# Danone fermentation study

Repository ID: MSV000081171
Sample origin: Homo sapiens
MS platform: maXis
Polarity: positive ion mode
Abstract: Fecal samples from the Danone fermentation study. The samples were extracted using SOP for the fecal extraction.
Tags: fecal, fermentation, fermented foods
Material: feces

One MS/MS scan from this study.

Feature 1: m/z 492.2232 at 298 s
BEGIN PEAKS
{89.0144, 126}
{117.0905, 338} = C6H13O2+
{123.0799, 75} = C8H11O+
{139.1139, 96}
{149.0602, 999} = C9H9O2+
{150.0648, 235}
{163.0739, 287}
{193.0827, 130}
{211.1012, 90}
{265.1104, 126} = C17H15NO2+•
{267.9417, 92}
{277.0826, 88}
{341.0994, 109}
{381.0966, 212}
{419.2690, 98}
{489.2536, 98}
{489.3197, 77}
{490.2468, 83}
END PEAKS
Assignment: Ion formula probably C25H34NO9+. This ion alone may not settle the call. Estimated probability 0.75.
